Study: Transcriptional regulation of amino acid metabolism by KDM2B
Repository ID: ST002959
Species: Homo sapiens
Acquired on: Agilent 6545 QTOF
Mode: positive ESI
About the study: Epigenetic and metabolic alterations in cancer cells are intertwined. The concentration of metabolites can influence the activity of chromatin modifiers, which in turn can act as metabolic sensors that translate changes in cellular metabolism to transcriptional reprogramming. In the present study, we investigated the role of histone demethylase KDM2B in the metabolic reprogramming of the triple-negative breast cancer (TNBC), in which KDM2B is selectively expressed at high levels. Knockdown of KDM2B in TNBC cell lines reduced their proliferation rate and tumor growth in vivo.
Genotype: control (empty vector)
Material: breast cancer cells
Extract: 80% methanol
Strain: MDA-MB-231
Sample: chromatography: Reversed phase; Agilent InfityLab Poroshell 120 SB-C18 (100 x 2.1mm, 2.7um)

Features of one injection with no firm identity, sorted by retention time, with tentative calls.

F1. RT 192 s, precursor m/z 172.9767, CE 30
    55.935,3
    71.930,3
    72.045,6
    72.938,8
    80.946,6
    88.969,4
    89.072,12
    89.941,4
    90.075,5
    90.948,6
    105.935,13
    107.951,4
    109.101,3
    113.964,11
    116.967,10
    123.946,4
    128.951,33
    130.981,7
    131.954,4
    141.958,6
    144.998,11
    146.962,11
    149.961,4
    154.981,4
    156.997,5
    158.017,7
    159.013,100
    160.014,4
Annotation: Likely inorganic or metal-containing ion. Estimated probability 0.80.

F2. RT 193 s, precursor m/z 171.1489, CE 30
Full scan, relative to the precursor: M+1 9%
    55.055,1
    72.045,17 [C3H6NO+ (loss of C6H13N)]
    83.086,5 [C6H11+ (loss of C3H8N2O)]
    89.072,41 [C3H9N2O+ (loss of C6H10)]
    92.050,2 [C6H6N+ (loss of C3H13NO)]
    93.058,2
    157.018,3
    158.017,1
    171.149,100 [C9H19N2O+ precursor]
Annotation: Tentatively 3-Cyclohexyl-1,1-dimethylurea, CN(C)C(=O)NC1CCCCC1 (C9H18N2O, [M+H]+). Estimated probability 0.65.
Ranked candidates for C9H18N2O [M+H]+: 3-Cyclohexyl-1,1-dimethylurea, CN(C)C(=O)NC1CCCCC1, p=0.65; other, p=0.35

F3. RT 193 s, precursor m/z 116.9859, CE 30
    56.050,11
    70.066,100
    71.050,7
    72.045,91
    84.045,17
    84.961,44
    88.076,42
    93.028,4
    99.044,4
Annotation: Mass differences fit CH4O to 84.961.

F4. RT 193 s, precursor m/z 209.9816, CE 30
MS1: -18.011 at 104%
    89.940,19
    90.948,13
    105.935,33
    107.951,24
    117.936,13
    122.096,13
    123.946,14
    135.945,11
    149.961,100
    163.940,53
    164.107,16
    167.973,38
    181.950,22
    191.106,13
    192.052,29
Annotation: Likely inorganic or metal-containing ion. Estimated probability 0.80.

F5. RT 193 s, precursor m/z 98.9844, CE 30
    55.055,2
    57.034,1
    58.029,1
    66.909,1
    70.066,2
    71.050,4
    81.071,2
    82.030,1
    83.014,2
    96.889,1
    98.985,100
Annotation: Not annotated.

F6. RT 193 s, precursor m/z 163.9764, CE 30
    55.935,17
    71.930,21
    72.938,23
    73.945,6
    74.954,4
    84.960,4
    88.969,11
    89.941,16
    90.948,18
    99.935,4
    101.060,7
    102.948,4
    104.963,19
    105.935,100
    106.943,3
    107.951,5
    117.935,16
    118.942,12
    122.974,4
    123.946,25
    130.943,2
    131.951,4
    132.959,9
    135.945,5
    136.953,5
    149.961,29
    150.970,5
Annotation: Likely inorganic or metal-containing ion. Estimated probability 0.80.

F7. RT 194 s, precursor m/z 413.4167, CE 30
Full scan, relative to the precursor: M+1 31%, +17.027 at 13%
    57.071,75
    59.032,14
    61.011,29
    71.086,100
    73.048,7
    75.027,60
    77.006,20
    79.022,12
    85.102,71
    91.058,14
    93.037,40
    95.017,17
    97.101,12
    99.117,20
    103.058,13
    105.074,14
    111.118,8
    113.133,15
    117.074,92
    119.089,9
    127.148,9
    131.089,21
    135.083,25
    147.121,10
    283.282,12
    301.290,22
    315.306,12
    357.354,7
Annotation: Small ions: 113.133 C8H17+, 111.118 C8H15+, 99.117 C7H15+, 97.101 C7H13+, 85.102 C6H13+, 71.086 C5H11+.

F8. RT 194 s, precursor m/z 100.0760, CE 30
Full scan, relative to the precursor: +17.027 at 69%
    55.055,8 [C4H7+ (loss of CH3NO)]
    56.050,2 [C3H6N+ (loss of C2H4O)]
    58.030,4 [C2H4NO+ (loss of C3H6)]
    59.050,1 [C3H7O+ (loss of C2H3N)]
    61.900,1
    69.034,2 [C4H5O+ (loss of CH5N)]
    71.050,4 [C4H7O+ (loss of CH3N)]
    72.045,3 [C3H6NO+ (loss of C2H4)]
    82.030,2
    83.086,9
    100.076,100 [C5H10NO+ precursor]
Annotation: Tentative composition C5H10NO+. Estimated probability 0.85.

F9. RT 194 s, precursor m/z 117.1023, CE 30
    55.055,4 [C4H7+ (loss of CH6N2O)]
    56.050,10 [C3H6N+ (loss of C2H7NO)]
    58.066,7 [C3H8N+ (loss of C2H5NO)]
    70.066,74 [C4H8N+ (loss of CH5NO)]
    71.050,7 [C4H7O+ (loss of CH6N2)]
    72.045,100 [C3H6NO+ (loss of C2H7N)]
    84.045,14
    84.960,50
    88.076,33 [C4H10NO+ (loss of CH3N)]
    91.063,4
    99.045,4
    102.971,4
    106.992,4
    117.103,7 [C5H13N2O+ precursor]
Annotation: C5H13N2O+; most likely C5H12N2O as [M+H]+. No structure assigned. Estimated probability 0.90. The spectrum may be mixed.
Ranked candidates for C5H12N2O [M+H]+: Tetramethylurea, CN(C)C(=O)N(C)C, p=0.39; other, p=0.61

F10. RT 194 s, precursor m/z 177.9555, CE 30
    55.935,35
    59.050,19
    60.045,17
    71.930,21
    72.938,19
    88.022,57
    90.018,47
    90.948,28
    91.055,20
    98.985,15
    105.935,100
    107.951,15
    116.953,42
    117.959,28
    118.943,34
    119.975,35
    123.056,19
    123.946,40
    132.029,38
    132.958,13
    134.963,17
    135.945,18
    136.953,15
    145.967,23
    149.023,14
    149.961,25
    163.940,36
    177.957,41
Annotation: Likely inorganic or metal-containing ion. Estimated probability 0.80.

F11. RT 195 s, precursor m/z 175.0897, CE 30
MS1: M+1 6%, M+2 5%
    86.007,2
    88.022,100 [C3H6NS+ (loss of C4H9NO)]
    114.957,7
    115.964,4
    116.972,3
    117.980,6
    130.033,88 [C5H8NOS+ (loss of C2H7N)]
    131.035,2
    132.967,3
    161.009,4
    175.090,14 [C7H15N2OS+ precursor]
Annotation: C7H15N2OS+; most likely C7H14N2OS as [M+H]+. No structure assigned. Estimated probability 0.89.
Ranked candidates for C7H14N2OS [M+H]+: N,N-dimethylmorpholine-4-carbothioamide, CN(C)C(=S)N1CCOCC1, p=0.37; other, p=0.63

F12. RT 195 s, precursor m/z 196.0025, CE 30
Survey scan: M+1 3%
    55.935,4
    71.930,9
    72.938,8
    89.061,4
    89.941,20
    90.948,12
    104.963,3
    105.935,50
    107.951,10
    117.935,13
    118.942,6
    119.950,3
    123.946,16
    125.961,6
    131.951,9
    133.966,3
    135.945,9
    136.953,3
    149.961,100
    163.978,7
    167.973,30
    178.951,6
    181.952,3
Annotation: Likely inorganic or metal-containing ion. Estimated probability 0.80.

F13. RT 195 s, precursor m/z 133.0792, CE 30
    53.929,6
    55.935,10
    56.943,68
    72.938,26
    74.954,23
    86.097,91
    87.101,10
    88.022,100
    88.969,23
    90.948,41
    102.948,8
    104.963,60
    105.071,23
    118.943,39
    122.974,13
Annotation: Tentative composition C5H13N2S+. Some main peaks are unassigned, so the spectrum may be mixed. The spectrum may be mixed.

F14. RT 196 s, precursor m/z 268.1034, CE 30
    69.071,3
    81.071,3
    83.086,3
    95.086,5 [C7H11+ (loss of C3H3N5O4)]
    97.102,2
    109.101,4
    136.062,100 [C5H6N5+ (loss of C5H8O4)]
    137.046,3
    152.057,11 [C5H6N5O+ (loss of C5H8O3)]
    253.880,2
    268.102,4 [C10H14N5O4+ precursor]
Annotation: Likely Adenosine, Nc1ncnc2c1ncn2C1OC(CO)C(O)C1O or a close isomer (C10H13N5O4, [M+H]+). Class: Purine nucleosides. Estimated probability 0.79.
Ranked candidates for C10H13N5O4 [M+H]+: Adenosine, Nc1ncnc2c1ncn2C1OC(CO)C(O)C1O, p=0.39; other, p=0.61

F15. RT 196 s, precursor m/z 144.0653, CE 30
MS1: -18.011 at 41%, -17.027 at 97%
    84.045,19 [C4H6NO+ (loss of C2H4O2)]
    98.061,100 [C5H8NO+ (loss of CH2O2)]
    99.044,33 [C5H7O2+ (loss of CH3NO)]
    116.972,34
    144.066,93 [C6H10NO3+ precursor]
Annotation: Ion formula C6H10NO3+; adduct and structure open. Estimated probability 1.00.
Ranked candidates: Aminoadipate, NC(CCCC(=O)O)C(=O)O as [M+H-H2O]+, p=0.30; CC=C(C=O)C(N)C(=O)O as [M+H]+, p=0.04; other, p=0.66

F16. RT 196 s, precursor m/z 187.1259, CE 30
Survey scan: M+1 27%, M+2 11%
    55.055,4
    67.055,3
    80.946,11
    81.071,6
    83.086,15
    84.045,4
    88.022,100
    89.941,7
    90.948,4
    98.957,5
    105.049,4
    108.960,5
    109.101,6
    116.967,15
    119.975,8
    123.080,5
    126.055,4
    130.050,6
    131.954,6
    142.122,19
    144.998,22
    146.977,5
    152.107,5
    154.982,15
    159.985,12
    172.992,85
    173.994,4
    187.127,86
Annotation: Small ions: 109.101 C8H13+, 83.086 C6H11+, 81.071 C6H9+.

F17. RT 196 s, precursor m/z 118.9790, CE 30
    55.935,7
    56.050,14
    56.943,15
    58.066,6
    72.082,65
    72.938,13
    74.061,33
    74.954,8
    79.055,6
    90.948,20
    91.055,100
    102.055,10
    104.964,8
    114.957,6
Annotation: Likely inorganic or metal-containing ion. A better scan would help confirm this. Estimated probability 0.78.

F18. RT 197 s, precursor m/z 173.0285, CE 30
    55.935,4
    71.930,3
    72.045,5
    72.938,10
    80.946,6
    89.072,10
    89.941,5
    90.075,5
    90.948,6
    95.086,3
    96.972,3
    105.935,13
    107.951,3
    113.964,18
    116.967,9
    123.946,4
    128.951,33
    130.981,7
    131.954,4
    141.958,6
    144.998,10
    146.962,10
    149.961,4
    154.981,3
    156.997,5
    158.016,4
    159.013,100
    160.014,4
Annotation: Likely inorganic or metal-containing ion. Estimated probability 0.80.

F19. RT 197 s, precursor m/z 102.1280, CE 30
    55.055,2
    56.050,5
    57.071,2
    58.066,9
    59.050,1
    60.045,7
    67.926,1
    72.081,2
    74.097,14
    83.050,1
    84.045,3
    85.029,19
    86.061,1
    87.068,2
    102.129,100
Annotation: C6H16N+; most likely C6H15N as [M+H]+. No structure assigned.
